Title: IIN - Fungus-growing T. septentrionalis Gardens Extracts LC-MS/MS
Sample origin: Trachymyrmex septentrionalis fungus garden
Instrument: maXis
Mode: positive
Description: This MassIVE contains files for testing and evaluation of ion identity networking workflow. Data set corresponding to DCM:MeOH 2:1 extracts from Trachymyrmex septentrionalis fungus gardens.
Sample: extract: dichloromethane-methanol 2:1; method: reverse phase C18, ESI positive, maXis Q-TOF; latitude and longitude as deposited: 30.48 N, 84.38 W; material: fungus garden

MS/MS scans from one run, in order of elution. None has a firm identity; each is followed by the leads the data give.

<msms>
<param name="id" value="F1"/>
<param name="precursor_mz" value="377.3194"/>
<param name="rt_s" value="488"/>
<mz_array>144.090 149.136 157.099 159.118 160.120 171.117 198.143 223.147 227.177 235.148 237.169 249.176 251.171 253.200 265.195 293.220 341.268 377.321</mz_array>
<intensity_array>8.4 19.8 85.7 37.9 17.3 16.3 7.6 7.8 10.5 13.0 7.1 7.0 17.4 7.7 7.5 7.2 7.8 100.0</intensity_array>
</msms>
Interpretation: Best ion formula, uncertain: C28H41+.

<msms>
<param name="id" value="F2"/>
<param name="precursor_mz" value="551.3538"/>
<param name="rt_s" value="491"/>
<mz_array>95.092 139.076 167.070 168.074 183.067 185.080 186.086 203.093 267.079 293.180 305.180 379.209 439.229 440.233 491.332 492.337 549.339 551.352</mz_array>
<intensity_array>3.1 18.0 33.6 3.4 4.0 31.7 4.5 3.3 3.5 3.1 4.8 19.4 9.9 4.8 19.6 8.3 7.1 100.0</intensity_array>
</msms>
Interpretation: Likely formula C29H52O8 ([M+Na]+, ion C29H52NaO8+).
Peaks: 139.076 C8H11O2+; 167.070 C9H11O3+; 185.080 C9H13O4+; 203.093 C9H15O5+; 379.209 C19H32NaO6+; 439.229 C21H36NaO8+; 491.332 C27H48NaO6+; 551.352 precursor

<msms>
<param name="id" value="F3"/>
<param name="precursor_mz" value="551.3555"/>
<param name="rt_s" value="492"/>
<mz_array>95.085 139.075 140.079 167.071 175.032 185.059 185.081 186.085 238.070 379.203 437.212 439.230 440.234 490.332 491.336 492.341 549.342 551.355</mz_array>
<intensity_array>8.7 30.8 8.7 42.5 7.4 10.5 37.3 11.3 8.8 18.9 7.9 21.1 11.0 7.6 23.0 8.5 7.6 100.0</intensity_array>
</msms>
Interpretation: Likely formula C29H52O8 ([M+Na]+, ion C29H52NaO8+). A better scan would help confirm this.
Peaks: 95.085 C7H11+; 139.075 C8H11O2+; 167.071 C9H11O3+; 185.059 C12H9O2+; 185.081 C9H13O4+; 437.212 C21H34NaO8+; 439.230 C21H36NaO8+; 551.355 precursor

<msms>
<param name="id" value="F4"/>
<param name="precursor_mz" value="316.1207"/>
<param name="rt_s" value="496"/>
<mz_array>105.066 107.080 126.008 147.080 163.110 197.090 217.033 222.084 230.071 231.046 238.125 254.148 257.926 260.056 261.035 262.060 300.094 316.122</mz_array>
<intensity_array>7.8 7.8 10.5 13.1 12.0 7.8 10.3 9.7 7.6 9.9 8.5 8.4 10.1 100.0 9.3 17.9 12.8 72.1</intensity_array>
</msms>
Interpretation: Tentatively Bumetrizole, Cc1cc(-n2nc3ccc(Cl)cc3n2)c(O)c(C(C)(C)C)c1 (C17H18ClN3O, [M+H]+). Likely class: Azoles.
Peaks: 147.080 C10H11O+; 230.071 C14H13ClN+; 260.056 C13H11ClN3O+; 316.122 precursor
Ranked candidates for C17H18ClN3O [M+H]+: Bumetrizole, Cc1cc(-n2nc3ccc(Cl)cc3n2)c(O)c(C(C)(C)C)c1 61%; something else 39%

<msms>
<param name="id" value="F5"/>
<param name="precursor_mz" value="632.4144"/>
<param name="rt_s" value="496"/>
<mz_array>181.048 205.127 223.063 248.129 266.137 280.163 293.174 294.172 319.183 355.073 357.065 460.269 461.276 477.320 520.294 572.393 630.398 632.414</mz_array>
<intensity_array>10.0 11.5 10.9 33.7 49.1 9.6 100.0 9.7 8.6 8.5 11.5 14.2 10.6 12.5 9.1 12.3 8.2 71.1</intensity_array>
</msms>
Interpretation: Precursor loses C2H4O2 to 572.393.

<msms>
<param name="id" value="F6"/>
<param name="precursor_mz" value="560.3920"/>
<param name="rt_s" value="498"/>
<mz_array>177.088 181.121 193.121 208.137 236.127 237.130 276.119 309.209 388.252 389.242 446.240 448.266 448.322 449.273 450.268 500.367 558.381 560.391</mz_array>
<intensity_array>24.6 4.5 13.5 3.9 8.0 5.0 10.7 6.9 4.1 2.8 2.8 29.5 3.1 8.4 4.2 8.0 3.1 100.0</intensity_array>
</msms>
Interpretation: Likely formula C31H55NO6 ([M+Na]+, ion C31H55NNaO6+). A better scan would help confirm this.
Peaks: 177.088 C9H14NaO2+; 193.121 C12H17O2+; 276.119 C13H19NNaO4+; 448.266 C23H39NNaO6+; 500.367 C29H51NNaO4+; 560.391 precursor

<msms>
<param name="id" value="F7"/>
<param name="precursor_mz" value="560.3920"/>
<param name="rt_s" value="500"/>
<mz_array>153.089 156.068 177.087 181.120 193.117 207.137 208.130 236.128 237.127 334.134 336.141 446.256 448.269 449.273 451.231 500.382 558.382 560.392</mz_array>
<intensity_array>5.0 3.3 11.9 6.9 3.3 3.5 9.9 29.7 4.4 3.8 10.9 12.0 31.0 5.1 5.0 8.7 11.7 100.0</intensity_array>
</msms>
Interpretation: Likely formula C31H55NO6 ([M+Na]+, ion C31H55NNaO6+). A better scan would help confirm this.
Peaks: 153.089 C7H14NaO2+; 177.087 C9H14NaO2+; 181.120 C9H18NaO2+; 208.130 C10H19NNaO2+; 236.128 C13H18NO3+; 237.127 C17H17O+; 336.141 C15H23NNaO6+; 448.269 C23H39NNaO6+; 560.392 precursor

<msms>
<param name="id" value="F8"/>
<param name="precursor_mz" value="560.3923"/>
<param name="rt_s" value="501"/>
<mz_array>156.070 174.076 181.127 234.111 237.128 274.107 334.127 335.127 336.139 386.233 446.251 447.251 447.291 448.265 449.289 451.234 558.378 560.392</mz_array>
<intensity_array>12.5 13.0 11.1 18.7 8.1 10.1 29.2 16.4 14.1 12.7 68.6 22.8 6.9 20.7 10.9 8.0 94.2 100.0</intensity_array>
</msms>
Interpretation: Likely formula C31H55NO6 ([M+Na]+, ion C31H55NNaO6+). A better scan would help confirm this.
Peaks: 174.076 C7H12NO4+; 237.128 C17H17O+; 334.127 C15H21NNaO6+; 336.139 C15H23NNaO6+; 386.233 C21H33NNaO4+; 446.251 C23H37NNaO6+; 448.265 C23H39NNaO6+; 560.392 precursor

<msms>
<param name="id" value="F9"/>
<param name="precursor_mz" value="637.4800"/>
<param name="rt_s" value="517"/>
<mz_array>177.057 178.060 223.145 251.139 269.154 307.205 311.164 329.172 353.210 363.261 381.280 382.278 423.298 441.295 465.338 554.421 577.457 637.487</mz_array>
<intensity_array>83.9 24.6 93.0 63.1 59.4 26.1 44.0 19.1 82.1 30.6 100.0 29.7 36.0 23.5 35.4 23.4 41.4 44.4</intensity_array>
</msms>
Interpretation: Best ion formula, uncertain: C39H66NaO5+. Another ion of the same compound would help confirm this.
Peaks: 251.139 C16H20NaO+; 269.154 C18H21O2+; 311.164 C20H23O3+; 353.210 C21H30NaO3+; 381.280 C26H37O2+; 441.295 C26H42NaO4+; 577.457 C37H62NaO3+; 637.487 precursor

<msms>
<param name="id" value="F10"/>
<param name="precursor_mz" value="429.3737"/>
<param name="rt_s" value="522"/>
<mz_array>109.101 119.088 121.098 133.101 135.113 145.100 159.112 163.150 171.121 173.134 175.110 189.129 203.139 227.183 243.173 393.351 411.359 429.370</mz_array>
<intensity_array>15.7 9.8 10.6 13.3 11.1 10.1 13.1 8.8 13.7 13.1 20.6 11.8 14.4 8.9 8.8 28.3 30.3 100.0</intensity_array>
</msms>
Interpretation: Composition C29H49O2+; not identified further.

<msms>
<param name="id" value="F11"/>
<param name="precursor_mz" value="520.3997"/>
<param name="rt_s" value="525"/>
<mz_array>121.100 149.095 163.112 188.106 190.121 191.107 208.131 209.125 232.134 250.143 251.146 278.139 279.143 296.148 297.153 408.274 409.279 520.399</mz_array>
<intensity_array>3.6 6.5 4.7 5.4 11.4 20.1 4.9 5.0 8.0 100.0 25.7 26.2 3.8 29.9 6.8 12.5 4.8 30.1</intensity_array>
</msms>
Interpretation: Ranked ion formulas (unconfirmed): C31H54NO5+, score 0.73. Under C31H54NO5+: peaks explained: 408.274 C23H38NO5+, 296.148 C15H22NO5+, 278.139 C15H20NO4+, 250.143 C14H20NO3+, 232.134 C14H18NO2+, 208.131 C12H18NO2+, 191.107 C12H15O2+, 190.121 C12H16NO+, 188.106 C12H14NO+, 163.112 C11H15O+, 149.095 C10H13O+.

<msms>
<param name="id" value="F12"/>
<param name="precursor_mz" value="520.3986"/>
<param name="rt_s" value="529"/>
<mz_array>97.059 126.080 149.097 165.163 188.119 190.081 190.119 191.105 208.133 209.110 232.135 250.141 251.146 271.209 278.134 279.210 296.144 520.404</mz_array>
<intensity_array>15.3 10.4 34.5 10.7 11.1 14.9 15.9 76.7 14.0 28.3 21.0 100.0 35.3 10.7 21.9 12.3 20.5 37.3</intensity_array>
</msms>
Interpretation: Fragments with one fitting formula: 149.097 C10H13O+.

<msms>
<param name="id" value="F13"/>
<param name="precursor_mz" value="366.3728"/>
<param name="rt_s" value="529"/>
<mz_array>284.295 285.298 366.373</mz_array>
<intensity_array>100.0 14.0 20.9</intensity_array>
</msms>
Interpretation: [M+H]+ of C24H47NO; probably N-cyclohexyloctadecanamide, CCCCCCCCCCCCCCCCCC(=O)NC1CCCCC1 or a near isomer. Likely class: Fatty Acyls.
Peaks: 284.295 C18H38NO+; 366.373 precursor
Ranked candidates for C24H47NO [M+H]+: N-cyclohexyloctadecanamide, CCCCCCCCCCCCCCCCCC(=O)NC1CCCCC1 77%; something else 23%

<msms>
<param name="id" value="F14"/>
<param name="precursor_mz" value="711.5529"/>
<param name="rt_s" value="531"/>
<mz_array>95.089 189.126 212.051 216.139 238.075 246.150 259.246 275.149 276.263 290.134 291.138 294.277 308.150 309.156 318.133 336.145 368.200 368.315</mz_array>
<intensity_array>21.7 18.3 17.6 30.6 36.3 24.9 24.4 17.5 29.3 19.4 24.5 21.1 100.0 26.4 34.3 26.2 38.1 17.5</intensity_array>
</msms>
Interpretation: Best ion formula, uncertain: C41H76NO8+. What was isolated is the M+1 isotope of that ion.

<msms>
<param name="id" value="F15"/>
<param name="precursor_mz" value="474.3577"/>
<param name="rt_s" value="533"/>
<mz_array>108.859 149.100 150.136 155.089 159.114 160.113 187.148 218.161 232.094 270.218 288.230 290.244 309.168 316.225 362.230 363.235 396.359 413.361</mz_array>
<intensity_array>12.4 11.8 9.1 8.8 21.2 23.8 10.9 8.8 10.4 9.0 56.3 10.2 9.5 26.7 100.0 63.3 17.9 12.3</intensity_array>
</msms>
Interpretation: Best ion formula, uncertain: C29H48NO4+.
Peaks: 160.113 C11H14N+; 187.148 C14H19+; 316.225 C20H30NO2+; 362.230 C21H32NO4+

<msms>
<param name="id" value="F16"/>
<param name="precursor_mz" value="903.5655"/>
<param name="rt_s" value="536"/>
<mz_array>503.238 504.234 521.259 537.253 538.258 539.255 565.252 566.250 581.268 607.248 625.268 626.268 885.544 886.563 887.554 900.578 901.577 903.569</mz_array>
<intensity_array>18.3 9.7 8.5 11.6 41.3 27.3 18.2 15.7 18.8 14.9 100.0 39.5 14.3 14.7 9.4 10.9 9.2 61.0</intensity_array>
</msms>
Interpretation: Best ion formula, uncertain: C55H75N4O7+. A better scan would help confirm this.
Peaks: 503.238 C31H35O6+; 504.234 C30H34NO6+; 537.253 C32H33N4O4+; 566.250 C35H36NO6+; 581.268 C35H37N2O6+; 607.248 C36H35N2O7+; 625.268 C35H37N4O7+; 885.544 C55H73N4O6+; 903.569 precursor
Ranked candidates for C55H74N4O7 [M+H]+: C=Cc1c(C)c2cc3nc(c4c5nc(cc6[nH]c(cc1[nH]2)c(C)c6CC)C(C)=C5C(=O)OC4(O)C(=O)OC)C(CCC(=O)OCC=C(C)CCCC(C)CCCC(C)CCCC(C)C)C3C 11%; C=Cc1c(C)c2cc3nc(c4c5nc(cc6[nH]c(cc1[nH]2)c(C)c6CC)C(C)=C5C1(O)OOC41C(=O)OC)C(CCC(=O)OCC=C(C)CCCC(C)CCCC(C)CCCC(C)C)C3C 4%; something else 85%

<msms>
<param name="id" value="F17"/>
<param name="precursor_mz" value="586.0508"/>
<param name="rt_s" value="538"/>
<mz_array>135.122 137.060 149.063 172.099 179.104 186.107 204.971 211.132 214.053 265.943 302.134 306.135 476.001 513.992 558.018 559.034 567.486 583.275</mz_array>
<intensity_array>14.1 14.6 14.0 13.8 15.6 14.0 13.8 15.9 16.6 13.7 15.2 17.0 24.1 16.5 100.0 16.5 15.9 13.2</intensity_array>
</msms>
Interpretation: Precursor loses C2H4 to 558.018.

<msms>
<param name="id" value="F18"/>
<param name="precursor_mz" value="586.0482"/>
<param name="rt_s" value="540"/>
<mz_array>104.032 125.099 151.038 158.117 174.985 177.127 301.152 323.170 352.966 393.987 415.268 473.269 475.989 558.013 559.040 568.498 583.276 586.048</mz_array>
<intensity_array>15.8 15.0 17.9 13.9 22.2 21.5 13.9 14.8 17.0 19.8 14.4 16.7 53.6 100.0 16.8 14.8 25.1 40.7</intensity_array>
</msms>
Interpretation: Precursor loses HCN to 559.040.

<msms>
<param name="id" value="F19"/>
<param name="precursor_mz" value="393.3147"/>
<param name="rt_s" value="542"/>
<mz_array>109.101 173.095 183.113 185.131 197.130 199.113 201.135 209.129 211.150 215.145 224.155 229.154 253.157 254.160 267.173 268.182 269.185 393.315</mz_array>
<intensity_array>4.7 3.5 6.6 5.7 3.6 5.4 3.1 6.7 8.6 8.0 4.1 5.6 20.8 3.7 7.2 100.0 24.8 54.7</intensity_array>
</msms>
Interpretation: Best ion formula, uncertain: C28H41O+. This spectrum alone may not be enough to confirm it.
Peaks: 109.101 C8H13+; 185.131 C14H17+; 199.113 C14H15O+; 253.157 C18H21O+; 267.173 C19H23O+; 393.315 precursor
Ranked candidates for C28H40O [M+H]+: Ergosta-4,6,8(14),22-tetraen-3-one, CC(C)C(C)C=CC(C)C1CCC2=C3C=CC4=CC(=O)CCC4(C)C3CCC21C 18%; something else 82%

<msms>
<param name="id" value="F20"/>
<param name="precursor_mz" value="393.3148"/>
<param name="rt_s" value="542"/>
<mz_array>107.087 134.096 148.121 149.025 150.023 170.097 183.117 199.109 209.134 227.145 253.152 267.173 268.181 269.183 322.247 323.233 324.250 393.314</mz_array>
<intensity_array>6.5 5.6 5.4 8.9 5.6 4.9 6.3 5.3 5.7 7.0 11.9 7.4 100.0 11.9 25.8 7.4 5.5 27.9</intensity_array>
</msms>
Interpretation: Best ion formula, uncertain: C28H41O+. This spectrum alone may not be enough to confirm it.
Peaks: 107.087 C8H11+; 183.117 C14H15+; 209.134 C16H17+; 267.173 C19H23O+; 393.314 precursor

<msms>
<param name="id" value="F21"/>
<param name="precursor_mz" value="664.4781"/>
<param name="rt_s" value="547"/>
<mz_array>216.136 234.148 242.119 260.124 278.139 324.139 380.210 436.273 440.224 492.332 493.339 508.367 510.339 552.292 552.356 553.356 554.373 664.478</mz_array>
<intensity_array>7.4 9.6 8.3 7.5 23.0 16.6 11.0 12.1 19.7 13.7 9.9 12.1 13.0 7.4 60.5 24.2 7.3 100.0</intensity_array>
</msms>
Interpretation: Ranked ion formulas (unconfirmed): C38H66NO8+, score 0.38.

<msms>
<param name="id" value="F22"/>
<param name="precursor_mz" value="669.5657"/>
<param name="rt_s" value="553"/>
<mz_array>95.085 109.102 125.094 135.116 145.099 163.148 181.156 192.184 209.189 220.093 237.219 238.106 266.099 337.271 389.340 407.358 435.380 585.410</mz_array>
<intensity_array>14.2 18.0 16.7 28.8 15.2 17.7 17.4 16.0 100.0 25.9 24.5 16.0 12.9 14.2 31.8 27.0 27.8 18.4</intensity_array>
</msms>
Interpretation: Fragments with one fitting formula: 163.148 C12H19+, 109.102 C8H13+, 95.085 C7H11+.

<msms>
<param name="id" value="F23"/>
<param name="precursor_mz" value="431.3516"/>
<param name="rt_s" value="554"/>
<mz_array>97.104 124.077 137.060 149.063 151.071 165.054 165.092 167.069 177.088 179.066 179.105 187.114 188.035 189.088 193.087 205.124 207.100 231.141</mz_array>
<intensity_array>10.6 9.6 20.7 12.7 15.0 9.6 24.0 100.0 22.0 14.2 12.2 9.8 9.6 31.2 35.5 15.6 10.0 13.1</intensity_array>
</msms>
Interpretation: Best ion formula, uncertain: C28H47O3+.
Peaks: 137.060 C8H9O2+; 165.054 C9H9O3+; 165.092 C10H13O2+; 167.069 C9H11O3+; 179.105 C11H15O2+; 193.087 C11H13O3+; 205.124 C13H17O2+; 207.100 C12H15O3+

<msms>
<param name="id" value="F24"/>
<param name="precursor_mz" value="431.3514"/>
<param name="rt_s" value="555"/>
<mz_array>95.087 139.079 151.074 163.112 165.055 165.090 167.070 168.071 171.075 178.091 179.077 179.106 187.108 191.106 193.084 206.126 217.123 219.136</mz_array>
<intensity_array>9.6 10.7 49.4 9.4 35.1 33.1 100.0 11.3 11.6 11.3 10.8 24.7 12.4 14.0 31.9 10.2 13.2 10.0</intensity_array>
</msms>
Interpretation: Best ion formula, uncertain: C28H47O3+.
Peaks: 95.087 C7H11+; 151.074 C9H11O2+; 163.112 C11H15O+; 165.055 C9H9O3+; 165.090 C10H13O2+; 167.070 C9H11O3+; 179.106 C11H15O2+; 191.106 C12H15O2+; 217.123 C14H17O2+; 219.136 C14H19O2+
Ranked candidates for C28H46O3 [M+H]+: CC1=C(C)C2=C(CCC(C)(CCCC(C)CCCC(C)CCCC(C)C)O2)C(=O)C1=O 11%; CC(=CCC1=C(O)C(C)=C(C)C(=O)C1=O)CCCC(C)CCCC(C)CCCC(C)C 6%; Cc1c(O)cc2c(c1C)OC(C)(CCCC(C)CCCC(C)CCCC(C)C)CC2=O 5%; Cc1c(O)cc2c(c1C=O)OC(C)(CCCC(C)CCCC(C)CCCC(C)C)CC2 3%; something else 75%

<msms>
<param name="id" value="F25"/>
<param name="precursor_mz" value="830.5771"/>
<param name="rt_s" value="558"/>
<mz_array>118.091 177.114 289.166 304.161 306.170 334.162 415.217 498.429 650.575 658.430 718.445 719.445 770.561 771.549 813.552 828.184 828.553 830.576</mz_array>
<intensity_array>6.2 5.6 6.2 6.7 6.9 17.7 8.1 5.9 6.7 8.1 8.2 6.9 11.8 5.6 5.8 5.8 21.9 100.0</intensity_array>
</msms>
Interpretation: Precursor loses NH3 to 813.552, C2H4O2 to 770.561.
